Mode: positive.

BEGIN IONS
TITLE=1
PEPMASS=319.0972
202.072 7
219.082 10 C16H11O+
246.115 8
248.085 29
258.062 9
259.076 18 C18H11O2+
260.087 10
263.099 8
273.092 11 C19H13O2+
275.079 8
276.078 48
277.081 7
291.104 100 C19H15O3+
292.101 19
293.115 8
301.086 7 C20H13O3+
304.078 9
319.100 20 C20H15O4+ (precursor)
END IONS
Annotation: Composition C20H15O4+; not identified further. A better scan would help confirm this. Retention time: 151 s.

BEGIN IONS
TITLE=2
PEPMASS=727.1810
317.104 4
321.109 5
335.094 4
337.161 20
344.101 45
345.108 9 C20H18NaO4+
353.064 4
354.136 4
373.018 4
373.108 8
375.103 100
376.106 33
377.103 13
392.068 4
393.172 8
394.122 5
413.133 7
414.136 4
END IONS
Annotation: [2M+Na]+ of C20H16O6; probably COc1cccc2c1C(=O)c1c(O)cc3c(c1C2=O)C(=O)CC(C)(O)C3 or a near isomer. Another ion of the same compound would help confirm this. Retention time: 167 s.

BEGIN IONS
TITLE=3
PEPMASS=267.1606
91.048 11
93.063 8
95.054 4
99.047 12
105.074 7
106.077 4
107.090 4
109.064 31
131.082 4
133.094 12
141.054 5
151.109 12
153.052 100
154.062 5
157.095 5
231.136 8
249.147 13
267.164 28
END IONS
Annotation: Ion formula probably C15H23O4+. A better scan would help confirm this. Much of the strong signal is not assigned to this ion. Retention time: 135 s.

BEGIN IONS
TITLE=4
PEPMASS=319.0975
202.082 6
230.073 6
245.098 15 C18H13O+
248.086 7
260.083 10
272.079 8
273.092 25 C19H13O2+
274.091 7
276.082 31
286.072 8
287.063 7
289.085 8 C19H13O3+
291.102 18 C19H15O3+
301.087 22 C20H13O3+
302.083 10
304.072 82
305.079 14 C19H13O4+
319.097 100 C20H15O4+ (precursor)
END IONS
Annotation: C20H15O4+; most likely C20H14O4 as [M+H]+. No structure assigned. Retention time: 259 s.

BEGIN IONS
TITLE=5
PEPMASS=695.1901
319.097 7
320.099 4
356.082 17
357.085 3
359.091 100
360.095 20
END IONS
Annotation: [2M+Na]+ of C20H16O5, probably COc1cccc2c1C(=O)c1ccc3c(c1C2=O)C(=O)CC(C)(O)C3. Likely class: Angucyclines. Another ion of the same compound would help confirm this. Retention time: 151 s.

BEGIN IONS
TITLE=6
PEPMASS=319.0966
231.092 4
232.085 3
247.070 7
248.087 16
249.094 3
259.074 13 C18H11O2+
260.078 8
275.073 3
276.080 18
277.075 3
291.103 100 C19H15O3+
292.105 16
293.115 3
END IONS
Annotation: Ion formula probably C20H15O4+. Another ion of the same compound would help confirm this. Retention time: 192 s.

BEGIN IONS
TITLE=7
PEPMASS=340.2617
96.082 8 C6H10N+
113.106 22 C6H13N2+
114.090 32 C6H12NO+
208.191 7
209.167 36 C12H21N2O+
210.161 8 C11H20N3O+
226.192 18 C12H24N3O+
227.184 24
228.174 7 C16H22N+
238.119 7
322.249 100 C18H32N3O2+
323.245 14
324.253 5
340.262 66 C18H34N3O3+ (precursor)
END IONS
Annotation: [M+H]+ of C18H33N3O3, probably O=C1CCCCCNC(=O)CCCCCNC(=O)CCCCCN1. Likely class: Lactams. Retention time: 96 s.
Ranked candidates for C18H33N3O3 [M+H]+: O=C1CCCCCNC(=O)CCCCCNC(=O)CCCCCN1, p=0.71; other, p=0.29

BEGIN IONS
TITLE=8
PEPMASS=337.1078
163.038 13 C9H7O3+
224.893 7
247.076 15 C17H11O2+
248.083 20
259.072 13
260.098 7
263.085 9
273.090 11 C19H13O2+
275.066 9
276.073 33
290.081 8
291.103 100 C19H15O3+
292.101 21
293.128 7
295.100 13 C18H15O4+
302.089 7
319.088 33
320.106 7
END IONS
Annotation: C20H17O5+; most likely C20H16O5 as [M+H]+. No structure assigned. Retention time: 203 s.
Ranked candidates for C20H16O5 [M+H]+: COc1cccc2c1C(=O)c1ccc3c(c1C2=O)C(=O)CC(C)(O)C3, p=0.15; Fujianmycin B, COc1cccc2c1C(=O)c1ccc3c(c1C2=O)C(=O)CC(C)C3O, p=0.12; other, p=0.73

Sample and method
Acquired on: microTOF LC
Preparation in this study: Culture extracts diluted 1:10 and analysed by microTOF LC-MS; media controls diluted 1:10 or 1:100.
Study design: Extracts of Streptomyces sp. QL37 wild type, lug gene mutants and strains with lug genes expressed from an ermE promoter were grown on MM and R5 media and analysed alongside media controls and a lugdunomycin standard. The design tests the role of lug genes in lugdunomycin production.
Run type: standard
Data set: Streptomyces species QL37 standards
Accession: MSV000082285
